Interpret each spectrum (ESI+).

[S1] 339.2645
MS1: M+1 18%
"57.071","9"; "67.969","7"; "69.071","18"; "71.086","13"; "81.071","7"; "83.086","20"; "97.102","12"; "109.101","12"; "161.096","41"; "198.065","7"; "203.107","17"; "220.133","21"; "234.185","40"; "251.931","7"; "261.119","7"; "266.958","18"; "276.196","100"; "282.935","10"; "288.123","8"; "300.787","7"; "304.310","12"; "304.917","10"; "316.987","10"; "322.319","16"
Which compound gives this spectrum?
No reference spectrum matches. Formula: undetermined. Low-mass fragments fit 109.101 C8H13+, 97.102 C7H13+, 83.086 C6H11+, 71.086 C5H11+, 69.071 C5H9+. Retention time: 11.5 min. Collision energy 35.

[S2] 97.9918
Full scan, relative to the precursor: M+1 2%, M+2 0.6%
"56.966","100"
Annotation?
Likely inorganic or metal-containing ion. A better scan would help confirm this. Retention time: 11.5 min. Collision energy 35.

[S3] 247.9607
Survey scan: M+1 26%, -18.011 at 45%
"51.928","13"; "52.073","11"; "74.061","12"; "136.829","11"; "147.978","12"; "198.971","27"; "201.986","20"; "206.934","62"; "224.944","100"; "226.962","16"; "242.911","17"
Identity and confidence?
Likely inorganic or metal-containing ion. Retention time: 11.5 min. Collision energy 35.

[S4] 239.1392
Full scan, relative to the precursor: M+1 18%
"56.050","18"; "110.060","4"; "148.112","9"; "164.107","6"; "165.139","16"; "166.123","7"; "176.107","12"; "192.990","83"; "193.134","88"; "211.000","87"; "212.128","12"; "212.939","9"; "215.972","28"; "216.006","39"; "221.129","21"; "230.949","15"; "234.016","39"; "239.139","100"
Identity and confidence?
Tentative composition C12H19N2O3+. Some main peaks are unassigned, so the spectrum may be mixed. Retention time: 11.5 min. Collision energy 35.

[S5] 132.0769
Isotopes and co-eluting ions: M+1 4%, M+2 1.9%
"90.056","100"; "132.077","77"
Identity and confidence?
[M+H]+ of C4H9N3O2, probably Creatine, CN(CC(=O)O)C(=N)N. Class: Carboxylic acids and derivatives. Retention time: 11.6 min. Collision energy 35.
Candidates for C4H9N3O2 [M+H]+, with the chance of each: Creatine, CN(CC(=O)O)C(=N)N: 85%; not listed: 15%
Peak assignments: 90.056 C3H8NO2+ loss of CH2N2; 132.077 C4H10N3O2+ precursor

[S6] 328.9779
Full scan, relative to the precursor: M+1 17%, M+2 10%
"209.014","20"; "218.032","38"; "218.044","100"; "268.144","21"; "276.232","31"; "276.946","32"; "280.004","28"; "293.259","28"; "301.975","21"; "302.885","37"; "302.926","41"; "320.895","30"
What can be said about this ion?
Likely inorganic or metal-containing ion. A better scan would help confirm this. Retention time: 11.6 min. Collision energy 35.

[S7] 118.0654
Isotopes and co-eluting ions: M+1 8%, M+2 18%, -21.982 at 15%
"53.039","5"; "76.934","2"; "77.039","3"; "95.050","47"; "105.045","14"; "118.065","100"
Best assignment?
Tentative composition C8H8N+. Retention time: 11.6 min. Collision energy 35.

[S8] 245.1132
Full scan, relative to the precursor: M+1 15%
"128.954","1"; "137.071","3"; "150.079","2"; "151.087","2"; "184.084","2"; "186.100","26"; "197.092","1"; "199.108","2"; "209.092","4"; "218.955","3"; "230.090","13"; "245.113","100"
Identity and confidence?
[M+H]+ of C10H16N2O5, probably Palythine, COC1=C(NCC(=O)O)CC(O)(CO)CC1=N. Class: Carboxylic acids and derivatives. Retention time: 11.6 min. Collision energy 35.
Candidates for C10H16N2O5 [M+H]+, with the chance of each: Palythine, COC1=C(NCC(=O)O)CC(O)(CO)CC1=N: 79%; not listed: 21%
Peak assignments: 137.071 C7H9N2O+; 151.087 C8H11N2O+ loss of C2H6O4; 197.092 C9H13N2O3+ loss of CH4O2; 199.108 C9H15N2O3+ loss of CH2O2; 209.092 C10H13N2O3+ loss of 2 H2O; 230.090 C9H14N2O5+•; 245.113 C10H17N2O5+ precursor

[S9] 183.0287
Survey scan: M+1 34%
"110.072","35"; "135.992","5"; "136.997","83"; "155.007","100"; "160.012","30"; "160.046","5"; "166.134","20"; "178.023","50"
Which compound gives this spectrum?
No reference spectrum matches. Formula: undetermined. Retention time: 11.6 min. Collision energy 35.

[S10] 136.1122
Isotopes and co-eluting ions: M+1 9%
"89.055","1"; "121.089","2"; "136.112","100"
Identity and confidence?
Ion formula C9H14N+; adduct and structure open. A better scan would help confirm this. Retention time: 11.7 min. Collision energy 35.
Peak assignments: 121.089 C8H11N+•; 136.112 C9H14N+ precursor

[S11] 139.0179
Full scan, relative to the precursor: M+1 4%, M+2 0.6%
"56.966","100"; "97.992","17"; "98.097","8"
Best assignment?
Likely inorganic or metal-containing ion. A better scan would help confirm this. Retention time: 11.7 min. Collision energy 35.

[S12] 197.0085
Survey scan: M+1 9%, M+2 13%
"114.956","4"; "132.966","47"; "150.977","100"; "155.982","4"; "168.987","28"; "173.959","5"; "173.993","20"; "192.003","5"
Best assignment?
Likely inorganic or metal-containing ion. Retention time: 11.7 min. Collision energy 35.

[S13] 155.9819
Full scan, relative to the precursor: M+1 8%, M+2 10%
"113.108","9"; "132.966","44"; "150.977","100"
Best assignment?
Likely inorganic or metal-containing ion. Retention time: 11.7 min. Collision energy 35.

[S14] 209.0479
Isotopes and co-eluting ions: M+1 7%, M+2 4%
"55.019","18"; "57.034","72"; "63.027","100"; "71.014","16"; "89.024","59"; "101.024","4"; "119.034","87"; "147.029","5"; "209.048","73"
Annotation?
Tentative composition C7H13O5S+. Retention time: 11.7 min. Collision energy 35.
Candidates for C7H13O5S [M]+, with the chance of each: C[S+](C)CC(C(=O)O)C(O)C(=O)O (in silico): 9%; C[S+](C)CC(O)C(O)C(=O)C(=O)O (in silico): 7%; not listed: 84%
Peak assignments: 55.019 C3H3O+; 57.034 C3H5O+; 63.027 C2H7S+; 71.014 C3H3O2+; 89.024 C3H5O3+; 101.024 C4H5O3+; 119.034 C4H7O4+ loss of C3H6OS; 147.029 C5H7O5+ loss of C2H6S; 209.048 C7H13O5S+ precursor

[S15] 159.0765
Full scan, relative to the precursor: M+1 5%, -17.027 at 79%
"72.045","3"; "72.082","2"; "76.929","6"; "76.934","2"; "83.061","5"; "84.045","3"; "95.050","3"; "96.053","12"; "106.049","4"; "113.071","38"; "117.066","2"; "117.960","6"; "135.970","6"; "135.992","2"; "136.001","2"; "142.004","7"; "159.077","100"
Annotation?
Tentatively 5-hydroxyectoine, CC1=NC(C(=O)O)C(O)CN1 or a related isomer (C6H10N2O3, [M+H]+). Retention time: 11.8 min. Collision energy 35.
Candidates for C6H10N2O3 [M+H]+, with the chance of each: 5-hydroxyectoine, CC1=NC(C(=O)O)C(O)CN1: 23%; CC1=NC(C(=O)O)CC(O)N1 (in silico): 3%; not listed: 74%
Peak assignments: 72.045 C3H6NO+ loss of C3H5NO2; 72.082 C4H10N+ loss of C2HNO3; 83.061 C4H7N2+ loss of C2H4O3; 84.045 C4H6NO+ loss of C2H5NO2; 113.071 C5H9N2O+ loss of CH2O2; 117.066 C4H9N2O2+ loss of C2H2O; 159.077 C6H11N2O3+ precursor

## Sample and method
Instrument: Q Exactive
Preparation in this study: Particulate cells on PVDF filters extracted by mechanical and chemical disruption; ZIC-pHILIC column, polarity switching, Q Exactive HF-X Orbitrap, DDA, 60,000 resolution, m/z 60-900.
Run details: setting: Puget Sound seawater, 8 m depth, summer; latitude and longitude as deposited: 48.15 N, 123.01 W; material: marine particulate matter on filter; time: 6 hours; method: HILIC positive mode DDA; dose: 90 nM; treatment: 13C7,15N-labelled homarine
Dataset: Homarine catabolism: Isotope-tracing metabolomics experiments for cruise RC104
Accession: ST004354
